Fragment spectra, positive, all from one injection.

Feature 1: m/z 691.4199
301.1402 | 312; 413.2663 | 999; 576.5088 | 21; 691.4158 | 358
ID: Tentative composition C40H60NaO8+. A better scan would help confirm this. (p = 0.76). Retention 535 s.
Annotated peaks: 691.4158 = C40H60NaO8+ precursor | 301.1402 = C16H22NaO4+

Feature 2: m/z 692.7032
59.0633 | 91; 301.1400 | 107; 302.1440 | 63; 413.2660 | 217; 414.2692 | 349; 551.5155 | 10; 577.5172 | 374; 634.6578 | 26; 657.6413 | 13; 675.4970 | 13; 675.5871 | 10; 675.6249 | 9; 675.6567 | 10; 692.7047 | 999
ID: Tentative composition C44H90N3O2+. Another ion of the same compound would help confirm this. Retention 535 s.

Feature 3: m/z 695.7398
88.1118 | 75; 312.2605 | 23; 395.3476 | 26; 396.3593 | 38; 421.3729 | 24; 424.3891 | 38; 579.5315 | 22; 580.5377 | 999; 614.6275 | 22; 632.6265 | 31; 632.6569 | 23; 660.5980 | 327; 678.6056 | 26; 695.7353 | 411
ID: Likely inorganic or metal-containing ion. (p = 0.80). Retention 535 s.

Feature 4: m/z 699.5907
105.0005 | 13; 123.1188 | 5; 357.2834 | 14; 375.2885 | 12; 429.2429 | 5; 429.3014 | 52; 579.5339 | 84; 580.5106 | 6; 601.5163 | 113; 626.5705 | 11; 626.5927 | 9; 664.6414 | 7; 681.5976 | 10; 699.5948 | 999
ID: Likely inorganic or metal-containing ion. (p = 0.80). Retention 542 s.

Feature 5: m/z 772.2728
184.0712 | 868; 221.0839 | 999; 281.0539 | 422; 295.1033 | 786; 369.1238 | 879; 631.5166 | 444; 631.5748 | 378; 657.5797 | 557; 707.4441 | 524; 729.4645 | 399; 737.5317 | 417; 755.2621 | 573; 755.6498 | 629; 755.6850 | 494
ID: Likely siloxane background ion. A better scan would help confirm this. (p = 0.93). Retention 546 s.

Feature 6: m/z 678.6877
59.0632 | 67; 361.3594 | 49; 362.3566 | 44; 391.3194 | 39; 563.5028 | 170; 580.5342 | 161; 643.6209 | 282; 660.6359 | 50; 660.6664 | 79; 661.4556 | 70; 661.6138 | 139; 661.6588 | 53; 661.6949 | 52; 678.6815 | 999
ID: Likely inorganic or metal-containing ion. A better scan would help confirm this. (p = 0.77). Retention 547 s.

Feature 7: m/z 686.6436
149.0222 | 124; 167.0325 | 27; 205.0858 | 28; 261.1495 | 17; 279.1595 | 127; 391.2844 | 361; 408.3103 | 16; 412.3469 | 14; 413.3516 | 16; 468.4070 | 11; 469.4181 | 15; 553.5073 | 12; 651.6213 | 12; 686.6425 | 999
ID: Composition C43H85NNaO3+; not identified further. Another ion of the same compound would help confirm this. Retention 548 s.

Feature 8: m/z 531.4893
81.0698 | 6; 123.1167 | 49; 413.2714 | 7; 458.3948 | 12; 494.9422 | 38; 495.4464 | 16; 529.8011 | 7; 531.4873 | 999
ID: Fragments with one fitting formula: 123.1167 C9H15+, 81.0698 C6H9+. Retention 549 s.

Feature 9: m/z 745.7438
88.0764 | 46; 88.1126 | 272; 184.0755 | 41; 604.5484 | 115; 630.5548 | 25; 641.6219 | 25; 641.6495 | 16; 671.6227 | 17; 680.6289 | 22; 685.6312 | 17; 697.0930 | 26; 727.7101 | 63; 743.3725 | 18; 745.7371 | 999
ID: Fragments with one fitting formula: 88.1126 C5H14N+, 88.0764 C4H10NO+. Retention 555 s.

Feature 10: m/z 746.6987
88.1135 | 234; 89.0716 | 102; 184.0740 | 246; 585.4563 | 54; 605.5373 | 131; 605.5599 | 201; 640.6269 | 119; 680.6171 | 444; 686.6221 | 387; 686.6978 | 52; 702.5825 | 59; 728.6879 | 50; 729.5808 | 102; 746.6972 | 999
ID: Losses from the precursor: H2O to 728.6879. Fragments with one fitting formula: 89.0716 C3H9N2O+. Retention 555 s.

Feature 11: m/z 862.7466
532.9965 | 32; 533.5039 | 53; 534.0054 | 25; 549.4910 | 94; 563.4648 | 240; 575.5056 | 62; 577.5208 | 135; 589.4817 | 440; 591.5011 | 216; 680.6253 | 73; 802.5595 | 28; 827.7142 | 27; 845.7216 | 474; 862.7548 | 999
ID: C53H100NO7+; most likely C53H96O7 as [M+NH4]+. No structure assigned. (p = 0.96). Retention 556 s.
Annotated peaks: 862.7548 = C53H100NO7+ precursor | 845.7216 = C53H97O7+ (NH3 lost) | 827.7142 = C53H95O6+ (H2O + NH3 lost) | 591.5011 = C37H67O5+ | 589.4817 = C37H65O5+ | 577.5208 = C37H69O4+ | 575.5056 = C37H67O4+ | 563.4648 = C35H63O5+ | 549.4910 = C35H65O4+

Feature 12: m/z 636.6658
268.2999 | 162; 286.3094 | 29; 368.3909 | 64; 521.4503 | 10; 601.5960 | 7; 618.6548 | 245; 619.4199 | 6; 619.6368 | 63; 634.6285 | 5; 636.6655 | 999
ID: Tentatively N-[(2S,3R)-3-hydroxyoctadecan-2-yl]tetracosanamide, CCCCCCCCCCCCCCCCCCCCCCCC(=O)NC(C)C(O)CCCCCCCCCCCCCCC or a related isomer (C42H85NO2, [M+H]+). (p = 0.53). Retention 560 s.
Annotated peaks: 636.6655 = C42H86NO2+ precursor | 619.6368 = C42H83O2+ (NH3 lost) | 618.6548 = C42H84NO+ (H2O lost) | 368.3909 = C24H50NO+ | 286.3094 = C18H40NO+ | 268.2999 = C18H38N+
Ranked candidates for C42H85NO2 [M+H]+: N-[(2S,3R)-3-hydroxyoctadecan-2-yl]tetracosanamide, CCCCCCCCCCCCCCCCCCCCCCCC(=O)NC(C)C(O)CCCCCCCCCCCCCCC: 53% | N-(1-hydroxyoctadecan-2-yl)tetracosanamide, CCCCCCCCCCCCCCCCCCCCCCCC(=O)NC(CO)CCCCCCCCCCCCCCCC: 5% | other: 42%

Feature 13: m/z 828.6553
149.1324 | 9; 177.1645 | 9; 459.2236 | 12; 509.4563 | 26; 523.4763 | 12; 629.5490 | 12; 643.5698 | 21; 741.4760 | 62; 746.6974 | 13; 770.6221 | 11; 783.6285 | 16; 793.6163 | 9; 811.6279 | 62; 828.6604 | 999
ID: Losses from the precursor: NH3 to 811.6279, H2O + NH3 to 793.6163, CH3NO to 783.6285. Fragments with one fitting formula: 149.1324 C11H17+. Retention 564 s.

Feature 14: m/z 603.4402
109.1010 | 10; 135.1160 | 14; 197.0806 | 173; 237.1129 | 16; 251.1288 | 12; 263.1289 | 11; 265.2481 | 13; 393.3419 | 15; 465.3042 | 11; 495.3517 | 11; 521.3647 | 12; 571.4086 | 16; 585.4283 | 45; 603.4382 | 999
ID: Losses from the precursor: H2O to 585.4283. Fragments with one fitting formula: 109.1010 C8H13+. Retention 567 s.

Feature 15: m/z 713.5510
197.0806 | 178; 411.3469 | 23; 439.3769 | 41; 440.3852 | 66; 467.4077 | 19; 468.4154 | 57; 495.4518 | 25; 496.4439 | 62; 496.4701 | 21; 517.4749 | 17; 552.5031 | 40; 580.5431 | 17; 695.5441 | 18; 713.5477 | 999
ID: Tentative composition C48H73O4+. (p = 0.59). Retention 567 s.
Annotated peaks: 713.5477 = C48H73O4+ precursor | 695.5441 = C48H71O3+ (H2O lost) | 517.4749 = C38H61+ | 467.4077 = C29H55O4+ | 439.3769 = C27H51O4+ | 411.3469 = C25H47O4+ | 197.0806 = C10H13O4+

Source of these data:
Sample origin: Mus musculus
Study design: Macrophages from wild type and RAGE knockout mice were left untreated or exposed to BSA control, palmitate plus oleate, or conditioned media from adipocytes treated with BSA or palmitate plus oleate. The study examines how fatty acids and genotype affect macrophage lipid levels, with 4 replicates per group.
Material: macrophages
Genotype: wild type
Treatment: adipocyte conditioned medium, BSA
Method: QTOF positive mode
Data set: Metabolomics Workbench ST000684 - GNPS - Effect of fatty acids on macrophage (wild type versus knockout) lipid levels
